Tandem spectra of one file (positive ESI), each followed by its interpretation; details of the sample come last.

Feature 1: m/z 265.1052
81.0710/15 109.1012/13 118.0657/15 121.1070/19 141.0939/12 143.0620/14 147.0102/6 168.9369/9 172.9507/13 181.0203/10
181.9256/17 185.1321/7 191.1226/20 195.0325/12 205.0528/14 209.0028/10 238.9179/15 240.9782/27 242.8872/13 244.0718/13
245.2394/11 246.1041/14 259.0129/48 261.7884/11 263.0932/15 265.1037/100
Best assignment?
Small ions: 118.0657 C8H8N+, 109.1012 C8H13+, 81.0710 C6H9+. Retention 1.2 min.

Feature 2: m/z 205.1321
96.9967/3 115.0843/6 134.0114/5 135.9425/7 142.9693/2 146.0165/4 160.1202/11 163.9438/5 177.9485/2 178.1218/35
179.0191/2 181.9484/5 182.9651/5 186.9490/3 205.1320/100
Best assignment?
Ion formula C10H18N2NaO+; adduct and structure open. This scan alone may not settle the call. Retention 1.9 min.

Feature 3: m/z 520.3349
89.0603/57[C4H9O2+ from *CCOCCO] 104.0442/5 131.0734/9 133.0876/100 134.0956/9 147.9961/5 166.0098/4 177.1121/33[C8H17O4+ from *CCOCCOCCOCCO] 196.0047/5 219.1215/10
221.1354/14 225.0754/7[C11H13O5+] 237.1641/5[C18H21+] 244.0339/4 245.0820/7[C14H13O4+] 265.1740/5 266.1736/5 271.1206/6 314.0971/6 327.2061/7
337.2222/5 362.0305/4 424.1172/5 437.2675/5 459.2683/5 503.3065/82[C22H47O12+ loss of NH3] 504.3149/15 520.3392/8[C22H50NO12+ (precursor)]
Which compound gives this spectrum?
[M+NH4]+ of C22H46O12, probably undecaethylene glycol, OCCOCCOCCOCCOCCOCCOCCOCCOCCOCCOCCO. Class: Organooxygen compounds. Retention 1.2 min.
Candidates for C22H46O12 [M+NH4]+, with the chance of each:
  undecaethylene glycol, OCCOCCOCCOCCOCCOCCOCCOCCOCCOCCOCCO, p=0.88
  other, p=0.12

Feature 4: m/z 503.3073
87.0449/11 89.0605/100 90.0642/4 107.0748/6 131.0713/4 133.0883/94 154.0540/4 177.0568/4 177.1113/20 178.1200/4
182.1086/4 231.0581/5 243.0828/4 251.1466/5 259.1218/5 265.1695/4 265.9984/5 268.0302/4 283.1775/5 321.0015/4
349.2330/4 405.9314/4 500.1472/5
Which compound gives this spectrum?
Ion formula C22H47O12+; adduct and structure open. This scan alone may not settle the call. Retention 1.2 min.

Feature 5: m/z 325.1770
83.0858/30[C6H11+] 95.0512/7 124.0757/16[C7H10NO+] 126.0917/61[C7H12NO+] 127.0928/6 136.0767/28[C8H10NO+] 137.0616/13 138.0600/10 152.0590/11[C7H8N2O2+•] 164.0719/100[C9H10NO2+]
165.0652/7 166.0344/7 182.0828/76[C9H12NO3+] 183.0916/10 200.0956/10 204.1070/7 232.0367/8 234.0117/7 243.1562/7 257.1080/13
257.8855/7 258.0747/7 265.2575/6 273.0236/7 290.1411/7[C16H20NO4+ loss of H2O + NH3] 296.8026/6 299.0757/9 323.1183/9
What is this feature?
Best ion formula, uncertain: C16H25N2O5+. Retention 1.3 min.
Candidates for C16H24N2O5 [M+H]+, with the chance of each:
  O=C(NCCCCCCO)On1c(O)c2c(c1O)C1CCC2C1, p=0.14
  other, p=0.86

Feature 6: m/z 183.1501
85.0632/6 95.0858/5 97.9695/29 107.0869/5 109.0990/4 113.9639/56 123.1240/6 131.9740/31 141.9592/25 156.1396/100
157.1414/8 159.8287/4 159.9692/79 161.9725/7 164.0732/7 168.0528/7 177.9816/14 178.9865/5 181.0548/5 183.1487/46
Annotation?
C10H19N2O+; most likely C10H18N2O as [M+H]+. No structure assigned. Some main peaks are unassigned, so the spectrum may be mixed. Retention 1.3 min.

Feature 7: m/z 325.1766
83.0857/36[C6H11+] 86.0985/7 87.0474/9 117.0919/6[C6H13O2+] 126.0539/10 126.0921/78[C7H12NO+] 127.0949/6 136.0754/68[C8H10NO+] 139.0773/8 141.1327/10
142.0886/7 144.0872/8 149.0609/8[C9H9O2+] 162.9705/8 164.0712/98[C9H10NO2+] 165.0614/10 173.0986/6 182.0817/100[C9H12NO3+] 188.0135/7 193.0573/8
195.0654/9[C10H11O4+] 200.0871/10 240.0601/7 246.9716/6 286.2911/8 306.1723/6 307.1998/10 315.8836/6
What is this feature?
Best ion formula, uncertain: C16H25N2O5+. Retention 1.3 min.

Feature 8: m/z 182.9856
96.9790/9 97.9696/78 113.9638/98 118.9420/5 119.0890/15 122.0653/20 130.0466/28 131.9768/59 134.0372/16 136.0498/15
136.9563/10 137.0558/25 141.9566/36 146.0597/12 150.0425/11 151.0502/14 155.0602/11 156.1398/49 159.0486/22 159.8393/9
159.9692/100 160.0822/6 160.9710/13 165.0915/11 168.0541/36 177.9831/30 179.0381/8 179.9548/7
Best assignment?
Likely inorganic or metal-containing ion. Retention 1.3 min.

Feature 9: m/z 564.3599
89.0606/96[C4H9O2+ from *CCOCCO] 103.0393/13[C4H7O3+] 128.0651/9 131.0782/12 133.0873/100[C6H13O3+ from *CCOCCOCCO] 161.1238/10 177.1123/56[C8H17O4+ from *CCOCCOCCOCCO] 219.1162/9[C17H15+] 221.1364/16 235.1171/11[C10H19O6+]
265.1629/13 297.1596/9 309.2016/9 354.2475/10[C16H36NO7+] 372.0731/9 372.2246/10[C15H34NO9+] 397.2601/11 400.6888/12 404.4498/10 404.9059/19
419.0126/9 422.9050/8 503.2978/12 504.3333/8 505.0907/8 547.3353/26[C24H51O13+ loss of NH3] 548.2509/9 564.3572/36[C24H54NO13+ (precursor)]
Best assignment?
[M+NH4]+ of C24H50O13, probably dodecaethylene glycol, OCCOCCOCCOCCOCCOCCOCCOCCOCCOCCOCCOCCO. Class: Organooxygen compounds. Retention 1.8 min.
Candidates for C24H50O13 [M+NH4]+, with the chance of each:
  dodecaethylene glycol, OCCOCCOCCOCCOCCOCCOCCOCCOCCOCCOCCOCCO, p=0.83
  COC(COCCOCCOCCOCCOCCOCCOCCOCCOCCOCCO)OC, p=0.03
  other, p=0.14

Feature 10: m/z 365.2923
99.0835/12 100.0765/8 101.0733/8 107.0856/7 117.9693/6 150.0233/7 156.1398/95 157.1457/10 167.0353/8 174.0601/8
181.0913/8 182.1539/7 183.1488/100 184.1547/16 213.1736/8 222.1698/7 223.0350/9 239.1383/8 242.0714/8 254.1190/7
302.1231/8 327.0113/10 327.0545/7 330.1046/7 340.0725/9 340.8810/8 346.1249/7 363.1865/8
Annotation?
Ion formula C20H37N4O2+; adduct and structure open. This scan alone may not settle the call. Some main peaks are unassigned, so the spectrum may be mixed. Retention 1.5 min.

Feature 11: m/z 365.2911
120.0802/15[C8H10N+] 135.0699/11 156.1388/78[C9H18NO+] 157.1053/7 157.1448/10 158.1390/6 173.0496/7 183.1499/100[C10H19N2O+] 184.1613/10 191.1076/7[C12H15O2+]
193.1002/6 197.0645/10 204.1416/7 207.0989/6 220.1542/5 221.9006/6 231.0683/5 256.0262/6 269.8457/6 277.1203/7
278.8606/6 297.9653/6 317.1385/6 321.1846/10 337.1990/7 346.1243/8 347.1314/6 363.2000/14
Annotation?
Ion formula C20H37N4O2+; adduct and structure open. This scan alone may not settle the call. Retention 1.5 min.

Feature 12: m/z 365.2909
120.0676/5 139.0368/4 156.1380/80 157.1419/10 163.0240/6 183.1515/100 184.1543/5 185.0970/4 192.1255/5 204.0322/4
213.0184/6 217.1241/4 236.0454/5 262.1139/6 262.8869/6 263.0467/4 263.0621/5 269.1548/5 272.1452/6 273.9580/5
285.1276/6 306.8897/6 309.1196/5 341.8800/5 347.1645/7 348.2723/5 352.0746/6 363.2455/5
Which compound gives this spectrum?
Ion formula C20H37N4O2+; adduct and structure open. This scan alone may not settle the call. Some main peaks are unassigned, so the spectrum may be mixed. Retention 1.5 min.

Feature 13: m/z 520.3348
87.0471/15 89.0607/98[C4H9O2+ from *CCOCCO] 105.0716/8 117.0710/5[C9H9+] 121.0282/5[C7H5O2+] 131.0679/11 133.0875/100 134.0574/4 134.0890/10 147.0630/4
173.9953/5 176.8179/5 177.1136/47[C8H17O4+ from *CCOCCOCCOCCO] 221.1390/21[C10H21O5+ from *CCOCCOCCOCCOCCO] 239.1596/7 259.1559/4[C13H23O5+] 264.0047/6 265.1694/4 273.1746/5 323.1611/6
328.0321/5 334.1325/5 372.2364/7 473.1966/4 497.1378/5 503.3080/77[C22H47O12+ loss of NH3] 504.3061/19[C21H46NO12+ loss of CH4] 520.3386/10[C22H50NO12+ (precursor)]
Best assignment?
undecaethylene glycol, OCCOCCOCCOCCOCCOCCOCCOCCOCCOCCOCCO; C22H46O12, [M+NH4]+. No standard was run. Class: Organooxygen compounds. Retention 1.2 min.
Candidates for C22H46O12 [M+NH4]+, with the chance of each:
  undecaethylene glycol, OCCOCCOCCOCCOCCOCCOCCOCCOCCOCCOCCO, p=0.91
  other, p=0.09

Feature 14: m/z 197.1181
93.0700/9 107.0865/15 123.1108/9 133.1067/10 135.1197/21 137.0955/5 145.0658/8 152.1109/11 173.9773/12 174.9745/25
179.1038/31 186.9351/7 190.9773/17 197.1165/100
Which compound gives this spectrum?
C11H17O3+; most likely C11H16O3 as [M+H]+. No structure assigned. Retention 1.5 min.

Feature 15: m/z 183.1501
85.0649/5[C5H9O+ loss of C5H10N2] 97.9687/5 113.9654/5 131.9759/4 156.1388/100[C9H18NO+ loss of HCN] 159.9685/11 177.9812/4 183.1499/41[C10H19N2O+ (precursor)]
Identity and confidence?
C10H19N2O+; most likely C10H18N2O as [M+H]+. No structure assigned. This scan alone may not settle the call. Retention 1.4 min.

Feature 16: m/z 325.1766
83.0862/15[C6H11+] 96.0829/4 119.0882/6 122.0621/5 122.1036/4 124.0750/6 126.0910/38[C7H12NO+] 131.9885/5 134.0302/5 135.9669/5
136.0775/72 162.0931/4 164.0712/59[C9H10NO2+] 165.0774/4 182.0824/100[C9H12NO3+] 196.1077/5 200.0941/7 234.0171/4 248.0864/6 257.0275/5
263.1333/5 263.2147/5 278.1570/5 279.9560/4 289.1027/5 303.0794/4 307.1731/5 313.2021/5
Identity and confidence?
Best ion formula, uncertain: C16H25N2O5+. Retention 1.3 min.

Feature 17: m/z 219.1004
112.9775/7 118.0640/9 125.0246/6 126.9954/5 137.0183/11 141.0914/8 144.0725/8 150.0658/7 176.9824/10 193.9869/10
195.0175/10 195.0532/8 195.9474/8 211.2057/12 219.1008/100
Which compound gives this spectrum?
Best ion formula, uncertain: C11H16NaO3+. Another ion of the same compound would help confirm this. Retention 1.6 min.

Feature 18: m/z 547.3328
89.0611/61 133.0865/100[C6H13O3+ from *CCOCCOCCO] 142.0766/8 156.0761/8 177.1088/34 187.1170/7 221.1387/9[C10H21O5+ from *CCOCCOCCOCCOCCO] 221.1638/9 231.0398/7 231.1089/7
241.1363/9 262.1432/7 263.0577/8 264.0810/10 297.0291/7 299.0421/7 334.1627/7 335.0727/8 350.1105/8 355.0751/8
361.0802/9 367.2797/7 388.4616/9 392.7991/8 406.1641/7 407.0398/7 490.2203/7 495.9347/8
Which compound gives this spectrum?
[M+H]+ of C24H50O13, probably dodecaethylene glycol, OCCOCCOCCOCCOCCOCCOCCOCCOCCOCCOCCOCCO. Class: Organooxygen compounds. Retention 1.6 min.
Candidates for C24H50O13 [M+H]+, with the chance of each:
  dodecaethylene glycol, OCCOCCOCCOCCOCCOCCOCCOCCOCCOCCOCCOCCO, p=0.83
  OCCOCCOCCOCCOCCOCCCCOCCOCCOCCOCCOCCOO, p=0.03
  other, p=0.14

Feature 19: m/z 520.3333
89.0600/61[C4H9O2+ from *CCOCCO] 127.0410/7 133.0854/100[C6H13O3+ from *CCOCCOCCO] 163.0975/8[C7H15O4+ from *COCCOCCOCCO] 174.0935/8 177.1139/59 189.7993/8 198.0005/7 219.1253/8 220.9566/13
221.1392/27[C10H21O5+ from *CCOCCOCCOCCOCCO] 223.0746/8[C15H11O2+] 226.1152/7 280.0840/7 309.1562/8 313.1807/8 355.0379/7 355.8441/8 371.2315/7 447.0709/8
449.1599/7 449.2377/7 491.0614/8 503.1375/7 503.3108/97[C22H47O12+ loss of NH3] 504.3214/23 518.2662/10 520.3304/25[C22H50NO12+ (precursor)]
Annotation?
[M+NH4]+ of C22H46O12, probably undecaethylene glycol, OCCOCCOCCOCCOCCOCCOCCOCCOCCOCCOCCO. Class: Organooxygen compounds. Retention 1.1 min.
Candidates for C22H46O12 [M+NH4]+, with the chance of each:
  undecaethylene glycol, OCCOCCOCCOCCOCCOCCOCCOCCOCCOCCOCCO, p=0.83
  other, p=0.17

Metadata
Species: Homo sapiens
Instrument: maXis
This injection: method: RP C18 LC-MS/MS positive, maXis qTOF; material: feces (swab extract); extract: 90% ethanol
Study: AMG 500 antibiotics 09222016
Tags: Fecal, American Gut, antibiotic
